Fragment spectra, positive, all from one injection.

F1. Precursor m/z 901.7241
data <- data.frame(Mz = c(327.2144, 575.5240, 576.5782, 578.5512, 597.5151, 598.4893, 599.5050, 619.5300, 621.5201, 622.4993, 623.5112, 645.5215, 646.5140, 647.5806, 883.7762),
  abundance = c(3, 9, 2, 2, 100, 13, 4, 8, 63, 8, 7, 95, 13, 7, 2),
  ann = c(NA, "C34H71O6+", NA, NA, NA, NA, "C39H67O4+", "C39H71O5+", "C40H70NaO3+", NA, NA, NA, NA, NA, NA))
What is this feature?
Composition C57H98NaO6+; not identified further. Class: Glycerolipids. This scan alone may not settle the call. RT 27.1 min.

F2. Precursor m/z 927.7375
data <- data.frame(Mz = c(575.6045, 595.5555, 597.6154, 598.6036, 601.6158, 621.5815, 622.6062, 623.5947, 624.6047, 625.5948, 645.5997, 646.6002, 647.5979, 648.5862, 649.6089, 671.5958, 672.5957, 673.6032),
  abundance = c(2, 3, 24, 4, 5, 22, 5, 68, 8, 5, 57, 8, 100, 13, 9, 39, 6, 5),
  ann = c(NA, NA, "C39H81O3+", NA, NA, NA, NA, "C40H79O4+", NA, NA, "C39H81O6+", NA, "C42H79O4+", "C45H76O2+•", "C40H82NaO4+", NA, NA, NA))
What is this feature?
Ion C59H100NaO6+, likely [M+Na]+ of C59H100O6; structure open. This scan alone may not settle the call. RT 27.1 min.

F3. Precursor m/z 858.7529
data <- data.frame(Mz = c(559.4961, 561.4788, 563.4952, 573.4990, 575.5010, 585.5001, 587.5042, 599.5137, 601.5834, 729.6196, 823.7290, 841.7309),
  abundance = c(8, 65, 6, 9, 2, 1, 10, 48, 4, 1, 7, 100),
  ann = c(NA, NA, NA, NA, NA, NA, "C38H67O4+", NA, NA, NA, NA, "C54H97O6+ (NH3 lost)"))
Annotation?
Ion formula probably C54H100NO6+. This scan alone may not settle the call. RT 27.0 min.

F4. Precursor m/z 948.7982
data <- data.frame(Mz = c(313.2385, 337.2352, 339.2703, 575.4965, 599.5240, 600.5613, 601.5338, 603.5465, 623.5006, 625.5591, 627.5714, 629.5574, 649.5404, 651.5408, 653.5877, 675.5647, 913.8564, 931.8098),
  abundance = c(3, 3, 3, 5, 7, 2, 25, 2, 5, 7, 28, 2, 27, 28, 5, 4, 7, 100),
  ann = c(NA, NA, NA, NA, "C36H71O6+", NA, "C43H69O+", NA, "C41H67O4+", NA, "C42H75O3+", NA, "C40H73O6+", "C39H73NO6+•", "C44H77O3+", NA, NA, NA))
Annotation?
Composition C61H106NO6+; not identified further. RT 27.2 min.

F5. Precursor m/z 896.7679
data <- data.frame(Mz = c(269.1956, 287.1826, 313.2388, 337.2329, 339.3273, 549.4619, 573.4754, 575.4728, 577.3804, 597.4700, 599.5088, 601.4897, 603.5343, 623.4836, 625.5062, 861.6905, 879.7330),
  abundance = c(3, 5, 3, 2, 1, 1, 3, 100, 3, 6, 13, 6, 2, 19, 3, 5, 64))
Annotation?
Composition C57H102NO6+; not identified further. Some main peaks are unassigned, so the spectrum may be mixed. RT 27.1 min.

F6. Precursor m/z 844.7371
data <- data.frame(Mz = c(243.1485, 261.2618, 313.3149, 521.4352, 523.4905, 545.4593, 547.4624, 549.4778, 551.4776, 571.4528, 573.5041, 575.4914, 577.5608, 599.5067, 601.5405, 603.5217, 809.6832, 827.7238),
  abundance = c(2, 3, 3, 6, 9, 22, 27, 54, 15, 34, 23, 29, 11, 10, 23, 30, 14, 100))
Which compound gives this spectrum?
Composition C53H98NO6+; not identified further. RT 27.0 min.

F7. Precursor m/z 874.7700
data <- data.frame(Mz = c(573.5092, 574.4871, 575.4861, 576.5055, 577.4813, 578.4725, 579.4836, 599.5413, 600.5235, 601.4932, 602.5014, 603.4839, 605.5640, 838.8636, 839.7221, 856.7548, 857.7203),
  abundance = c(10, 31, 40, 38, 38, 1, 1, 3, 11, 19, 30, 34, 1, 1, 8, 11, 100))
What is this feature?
Ion formula probably C55H102NO6+. The selected precursor is its M+2 isotope peak. RT 27.2 min.

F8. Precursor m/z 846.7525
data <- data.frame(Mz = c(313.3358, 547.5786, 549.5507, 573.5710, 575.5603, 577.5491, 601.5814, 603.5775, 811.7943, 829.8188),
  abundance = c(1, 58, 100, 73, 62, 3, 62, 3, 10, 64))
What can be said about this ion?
Ion formula probably C53H100NO6+. This scan alone may not settle the call. RT 27.2 min.

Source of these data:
Source: Homo sapiens
Acquired on: LTQ Velos ETD
Clinical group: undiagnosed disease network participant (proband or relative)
Material: blood plasma
Method: LC-MS/MS lipidomics positive mode
Data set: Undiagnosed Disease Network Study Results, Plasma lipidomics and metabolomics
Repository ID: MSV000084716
